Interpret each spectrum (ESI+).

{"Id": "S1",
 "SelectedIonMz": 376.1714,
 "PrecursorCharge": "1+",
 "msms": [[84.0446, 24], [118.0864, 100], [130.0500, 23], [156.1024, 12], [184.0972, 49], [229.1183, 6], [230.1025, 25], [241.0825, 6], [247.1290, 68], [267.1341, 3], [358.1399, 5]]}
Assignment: By mass alone: 156.1024 C8H14NO2+, 130.0500 C5H8NO3+, 118.0864 C5H12NO2+, 84.0446 C4H6NO+. Possible markers: 84.0446 (glutamate or glutamine fragment). RT 1.9 min.

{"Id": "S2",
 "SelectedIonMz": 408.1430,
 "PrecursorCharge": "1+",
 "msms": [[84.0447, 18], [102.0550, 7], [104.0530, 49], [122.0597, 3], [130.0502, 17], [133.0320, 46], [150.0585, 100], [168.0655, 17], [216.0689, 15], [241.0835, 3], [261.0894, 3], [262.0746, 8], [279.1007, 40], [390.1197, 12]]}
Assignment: By mass alone: 168.0655 C8H10NO3+, 130.0502 C5H8NO3+, 102.0550 C4H8NO2+, 84.0447 C4H6NO+. Possible markers: 84.0447 (glutamate or glutamine fragment). RT 2.0 min.

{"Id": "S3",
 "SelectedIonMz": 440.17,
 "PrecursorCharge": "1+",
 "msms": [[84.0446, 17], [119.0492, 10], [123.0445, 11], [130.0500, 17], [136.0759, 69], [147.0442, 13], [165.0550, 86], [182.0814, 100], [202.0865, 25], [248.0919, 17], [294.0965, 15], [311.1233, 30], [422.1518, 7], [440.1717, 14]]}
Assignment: By mass alone: 136.0759 C8H10NO+, 130.0500 C5H8NO3+, 123.0445 C7H7O2+, 84.0446 C4H6NO+. Possible markers: 136.0759 (tyrosine immonium), 84.0446 (glutamate or glutamine fragment). RT 2.2 min.

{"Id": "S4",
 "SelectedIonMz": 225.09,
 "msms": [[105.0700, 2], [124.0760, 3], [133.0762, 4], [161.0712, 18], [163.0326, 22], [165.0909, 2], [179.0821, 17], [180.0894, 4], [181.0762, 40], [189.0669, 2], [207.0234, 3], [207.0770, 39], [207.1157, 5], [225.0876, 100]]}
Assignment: By mass alone: 133.0762 C8H9N2+, 105.0700 C8H9+. RT 3.0 min.

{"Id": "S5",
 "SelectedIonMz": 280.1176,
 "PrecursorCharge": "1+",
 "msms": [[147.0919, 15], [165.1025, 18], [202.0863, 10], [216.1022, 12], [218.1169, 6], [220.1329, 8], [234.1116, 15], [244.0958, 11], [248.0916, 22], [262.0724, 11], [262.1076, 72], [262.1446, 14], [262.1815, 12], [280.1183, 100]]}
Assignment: By mass alone: 147.0919 C9H11N2+. RT 3.0 min.

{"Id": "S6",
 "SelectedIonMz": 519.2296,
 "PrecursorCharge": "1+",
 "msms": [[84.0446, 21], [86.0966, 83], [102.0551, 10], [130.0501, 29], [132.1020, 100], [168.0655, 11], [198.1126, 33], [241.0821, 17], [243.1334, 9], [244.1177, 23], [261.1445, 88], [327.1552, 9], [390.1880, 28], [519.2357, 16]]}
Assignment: By mass alone: 168.0655 C8H10NO3+, 132.1020 C6H14NO2+, 130.0501 C5H8NO3+, 102.0551 C4H8NO2+, 86.0966 C5H12N+, 84.0446 C4H6NO+. Possible markers: 86.0966 (leucine or isoleucine immonium), 84.0446 (glutamate or glutamine fragment). RT 3.1 min.

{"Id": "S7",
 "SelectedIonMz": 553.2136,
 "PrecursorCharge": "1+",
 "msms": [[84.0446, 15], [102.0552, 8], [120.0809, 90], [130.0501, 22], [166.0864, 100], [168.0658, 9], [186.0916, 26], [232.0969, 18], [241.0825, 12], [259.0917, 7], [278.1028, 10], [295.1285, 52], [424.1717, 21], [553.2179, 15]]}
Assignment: By mass alone: 168.0658 C8H10NO3+, 130.0501 C5H8NO3+, 120.0809 C8H10N+, 102.0552 C4H8NO2+, 84.0446 C4H6NO+. Possible markers: 120.0809 (phenylalanine immonium). RT 3.5 min.

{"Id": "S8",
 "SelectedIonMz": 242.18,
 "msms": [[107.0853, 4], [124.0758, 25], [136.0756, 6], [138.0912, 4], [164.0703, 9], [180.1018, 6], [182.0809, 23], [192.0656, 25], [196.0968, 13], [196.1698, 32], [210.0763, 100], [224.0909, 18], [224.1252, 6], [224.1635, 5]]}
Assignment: Unassigned. RT 3.8 min.

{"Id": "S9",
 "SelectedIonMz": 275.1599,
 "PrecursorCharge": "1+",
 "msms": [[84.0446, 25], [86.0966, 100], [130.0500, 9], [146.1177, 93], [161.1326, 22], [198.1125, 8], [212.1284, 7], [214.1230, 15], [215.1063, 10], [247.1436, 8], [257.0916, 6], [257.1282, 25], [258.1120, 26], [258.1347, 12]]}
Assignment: By mass alone: 146.1177 C7H16NO2+, 130.0500 C5H8NO3+, 86.0966 C5H12N+, 84.0446 C4H6NO+. Possible markers: 86.0966 (leucine or isoleucine immonium), 84.0446 (glutamate or glutamine fragment). RT 3.8 min.

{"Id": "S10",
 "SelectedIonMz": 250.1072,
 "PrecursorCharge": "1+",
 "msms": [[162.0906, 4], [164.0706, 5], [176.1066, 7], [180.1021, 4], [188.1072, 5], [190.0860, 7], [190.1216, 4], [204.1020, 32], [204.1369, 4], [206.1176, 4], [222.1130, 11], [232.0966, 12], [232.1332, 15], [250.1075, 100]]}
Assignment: Not annotated. RT 3.8 min.

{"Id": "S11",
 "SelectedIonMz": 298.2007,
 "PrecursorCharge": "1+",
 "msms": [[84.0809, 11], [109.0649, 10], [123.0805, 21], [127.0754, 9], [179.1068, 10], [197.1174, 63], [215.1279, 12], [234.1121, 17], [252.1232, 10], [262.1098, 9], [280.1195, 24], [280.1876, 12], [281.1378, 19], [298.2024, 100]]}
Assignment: By mass alone: 127.0754 C7H11O2+, 123.0805 C8H11O+, 109.0649 C7H9O+, 84.0809 C5H10N+. Possible markers: 84.0809 (lysine or pipecolate immonium). RT 3.9 min.

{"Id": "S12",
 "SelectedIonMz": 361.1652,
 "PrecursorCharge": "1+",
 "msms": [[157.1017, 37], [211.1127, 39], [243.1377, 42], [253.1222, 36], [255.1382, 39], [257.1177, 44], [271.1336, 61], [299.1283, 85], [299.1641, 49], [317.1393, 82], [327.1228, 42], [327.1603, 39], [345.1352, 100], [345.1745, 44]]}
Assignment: Unknown. RT 4.6 min.

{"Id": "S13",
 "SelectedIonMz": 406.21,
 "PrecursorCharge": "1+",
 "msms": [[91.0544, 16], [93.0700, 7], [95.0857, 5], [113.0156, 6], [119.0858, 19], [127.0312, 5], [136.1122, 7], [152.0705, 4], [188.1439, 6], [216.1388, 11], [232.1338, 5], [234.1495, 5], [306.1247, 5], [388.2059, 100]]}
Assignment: By mass alone: 136.1122 C9H14N+, 119.0858 C9H11+, 95.0857 C7H11+, 93.0700 C7H9+, 91.0544 C7H7+. Possible markers: 91.0544 (benzyl or tropylium). RT 5.5 min.

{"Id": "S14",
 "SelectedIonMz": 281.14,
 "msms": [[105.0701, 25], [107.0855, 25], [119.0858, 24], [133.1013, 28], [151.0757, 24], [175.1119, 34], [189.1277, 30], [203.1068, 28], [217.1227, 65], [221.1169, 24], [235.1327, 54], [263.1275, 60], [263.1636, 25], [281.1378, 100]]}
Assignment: By mass alone: 119.0858 C9H11+, 107.0855 C8H11+, 105.0701 C8H9+. RT 6.3 min.

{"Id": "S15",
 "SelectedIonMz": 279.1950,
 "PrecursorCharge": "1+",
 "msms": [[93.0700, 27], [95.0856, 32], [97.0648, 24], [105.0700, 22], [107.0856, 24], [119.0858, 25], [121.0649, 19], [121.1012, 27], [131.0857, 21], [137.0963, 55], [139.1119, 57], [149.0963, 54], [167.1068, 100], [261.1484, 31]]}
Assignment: By mass alone: 149.0963 C10H13O+, 139.1119 C9H15O+, 137.0963 C9H13O+, 131.0857 C10H11+, 121.1012 C9H13+, 121.0649 C8H9O+, 119.0858 C9H11+, 107.0856 C8H11+, 105.0700 C8H9+, 97.0648 C6H9O+, 95.0856 C7H11+, 93.0700 C7H9+. RT 6.9 min.

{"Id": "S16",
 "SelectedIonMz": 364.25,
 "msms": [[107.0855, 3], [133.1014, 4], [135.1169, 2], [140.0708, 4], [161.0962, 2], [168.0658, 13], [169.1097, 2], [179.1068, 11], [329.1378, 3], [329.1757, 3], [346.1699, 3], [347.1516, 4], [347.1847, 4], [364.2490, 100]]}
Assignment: By mass alone: 168.0658 C8H10NO3+, 140.0708 C7H10NO2+, 135.1169 C10H15+, 107.0855 C8H11+. RT 7.0 min.

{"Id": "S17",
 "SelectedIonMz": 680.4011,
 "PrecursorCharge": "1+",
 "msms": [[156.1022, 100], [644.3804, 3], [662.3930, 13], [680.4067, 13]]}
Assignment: By mass alone: 156.1022 C8H14NO2+. RT 7.5 min.

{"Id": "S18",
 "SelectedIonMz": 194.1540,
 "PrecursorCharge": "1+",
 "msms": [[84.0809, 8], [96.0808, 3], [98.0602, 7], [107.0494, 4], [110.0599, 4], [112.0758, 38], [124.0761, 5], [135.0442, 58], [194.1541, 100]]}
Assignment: By mass alone: 124.0761 C7H10NO+, 112.0758 C6H10NO+, 110.0599 C6H8NO+, 107.0494 C7H7O+, 98.0602 C5H8NO+, 84.0809 C5H10N+. RT 7.5 min.

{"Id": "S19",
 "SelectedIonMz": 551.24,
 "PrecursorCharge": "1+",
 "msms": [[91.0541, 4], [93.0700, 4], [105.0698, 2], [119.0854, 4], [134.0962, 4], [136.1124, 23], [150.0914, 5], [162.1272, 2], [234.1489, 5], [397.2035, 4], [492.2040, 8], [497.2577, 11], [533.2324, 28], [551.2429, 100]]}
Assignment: By mass alone: 150.0914 C9H12NO+, 136.1124 C9H14N+, 134.0962 C9H12N+, 119.0854 C9H11+, 105.0698 C8H9+, 93.0700 C7H9+, 91.0541 C7H7+. Possible markers: 91.0541 (benzyl or tropylium). RT 7.6 min.

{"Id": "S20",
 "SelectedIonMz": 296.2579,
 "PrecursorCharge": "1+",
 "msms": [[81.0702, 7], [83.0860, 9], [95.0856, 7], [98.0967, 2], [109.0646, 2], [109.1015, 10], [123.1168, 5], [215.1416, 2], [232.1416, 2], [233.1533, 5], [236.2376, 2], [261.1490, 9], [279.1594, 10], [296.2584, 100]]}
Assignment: By mass alone: 123.1168 C9H15+, 109.1015 C8H13+, 109.0646 C7H9O+, 98.0967 C6H12N+, 95.0856 C7H11+, 83.0860 C6H11+, 81.0702 C6H9+. RT 7.8 min.

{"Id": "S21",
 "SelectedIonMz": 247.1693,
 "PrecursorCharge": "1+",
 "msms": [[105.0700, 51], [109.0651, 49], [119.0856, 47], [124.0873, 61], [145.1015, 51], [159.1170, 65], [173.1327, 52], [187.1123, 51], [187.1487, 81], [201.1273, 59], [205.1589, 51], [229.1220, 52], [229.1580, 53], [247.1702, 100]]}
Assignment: The ion at 124.0873 would be the monomer if this is a proton-bound dimer. By mass alone: 173.1327 C13H17+, 119.0856 C9H11+, 109.0651 C7H9O+, 105.0700 C8H9+. RT 7.9 min.

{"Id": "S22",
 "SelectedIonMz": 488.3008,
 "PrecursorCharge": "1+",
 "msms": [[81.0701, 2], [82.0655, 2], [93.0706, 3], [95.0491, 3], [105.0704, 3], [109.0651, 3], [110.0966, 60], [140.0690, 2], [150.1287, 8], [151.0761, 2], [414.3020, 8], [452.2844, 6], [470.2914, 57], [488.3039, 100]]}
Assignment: By mass alone: 110.0966 C7H12N+. RT 8.0 min.

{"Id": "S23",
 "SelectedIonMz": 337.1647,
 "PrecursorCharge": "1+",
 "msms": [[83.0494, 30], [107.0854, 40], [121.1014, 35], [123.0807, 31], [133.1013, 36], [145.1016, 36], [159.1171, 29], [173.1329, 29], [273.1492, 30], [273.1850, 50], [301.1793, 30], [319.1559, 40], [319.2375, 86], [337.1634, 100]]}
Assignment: By mass alone: 173.1329 C13H17+, 123.0807 C8H11O+, 121.1014 C9H13+, 107.0854 C8H11+, 83.0494 C5H7O+. RT 8.1 min.

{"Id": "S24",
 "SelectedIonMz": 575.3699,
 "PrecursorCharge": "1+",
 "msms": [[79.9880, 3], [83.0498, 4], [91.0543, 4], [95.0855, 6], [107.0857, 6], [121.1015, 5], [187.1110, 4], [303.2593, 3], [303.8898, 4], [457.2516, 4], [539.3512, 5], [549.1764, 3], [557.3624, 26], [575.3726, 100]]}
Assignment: By mass alone: 121.1015 C9H13+, 107.0857 C8H11+, 95.0855 C7H11+, 91.0543 C7H7+, 83.0498 C5H7O+. RT 8.3 min.

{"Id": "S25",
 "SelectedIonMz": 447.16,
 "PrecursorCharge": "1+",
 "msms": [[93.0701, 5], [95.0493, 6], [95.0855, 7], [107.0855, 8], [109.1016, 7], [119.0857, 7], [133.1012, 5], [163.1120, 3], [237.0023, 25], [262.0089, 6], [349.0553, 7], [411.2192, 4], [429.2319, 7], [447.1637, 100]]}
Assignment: By mass alone: 163.1120 C11H15O+, 119.0857 C9H11+, 109.1016 C8H13+, 107.0855 C8H11+, 95.0855 C7H11+, 95.0493 C6H7O+, 93.0701 C7H9+. RT 8.3 min.

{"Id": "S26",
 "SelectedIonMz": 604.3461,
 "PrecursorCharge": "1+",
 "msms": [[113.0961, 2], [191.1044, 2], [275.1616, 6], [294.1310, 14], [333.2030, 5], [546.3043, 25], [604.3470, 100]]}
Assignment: By mass alone: 113.0961 C7H13O+. RT 8.5 min.

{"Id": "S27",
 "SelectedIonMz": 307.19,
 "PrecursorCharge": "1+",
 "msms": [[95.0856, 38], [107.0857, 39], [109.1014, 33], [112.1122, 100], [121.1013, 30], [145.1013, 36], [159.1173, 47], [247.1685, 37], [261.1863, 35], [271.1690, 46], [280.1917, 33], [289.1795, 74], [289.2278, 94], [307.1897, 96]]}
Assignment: By mass alone: 121.1013 C9H13+, 112.1122 C7H14N+, 109.1014 C8H13+, 107.0857 C8H11+, 95.0856 C7H11+. RT 8.6 min.

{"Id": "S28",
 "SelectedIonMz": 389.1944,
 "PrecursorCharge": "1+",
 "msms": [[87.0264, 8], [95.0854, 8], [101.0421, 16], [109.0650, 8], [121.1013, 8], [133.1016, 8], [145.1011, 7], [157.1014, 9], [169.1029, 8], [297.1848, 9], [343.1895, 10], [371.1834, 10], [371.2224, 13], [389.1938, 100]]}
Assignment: By mass alone: 121.1013 C9H13+, 109.0650 C7H9O+, 95.0854 C7H11+. RT 8.7 min.

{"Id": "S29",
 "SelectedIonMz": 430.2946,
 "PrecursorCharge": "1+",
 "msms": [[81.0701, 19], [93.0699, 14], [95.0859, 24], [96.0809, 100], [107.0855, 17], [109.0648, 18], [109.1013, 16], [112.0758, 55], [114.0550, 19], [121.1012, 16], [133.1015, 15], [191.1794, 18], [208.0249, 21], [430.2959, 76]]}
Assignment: By mass alone: 121.1012 C9H13+, 114.0550 C5H8NO2+, 112.0758 C6H10NO+, 109.1013 C8H13+, 109.0648 C7H9O+, 107.0855 C8H11+, 96.0809 C6H10N+, 95.0859 C7H11+, 93.0699 C7H9+, 81.0701 C6H9+. RT 8.8 min.

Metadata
Source given for the study: environmental samples
Acquired on: Q Exactive
Study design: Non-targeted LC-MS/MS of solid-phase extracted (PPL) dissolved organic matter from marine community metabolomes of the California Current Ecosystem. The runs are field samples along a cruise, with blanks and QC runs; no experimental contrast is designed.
This injection: extract: PPL solid-phase extraction, methanol elution; method: C18 reverse phase, positive ESI, Q Exactive; latitude and longitude as deposited: 34.85 N, 121.47 W; material: seawater dissolved organic matter
Dataset: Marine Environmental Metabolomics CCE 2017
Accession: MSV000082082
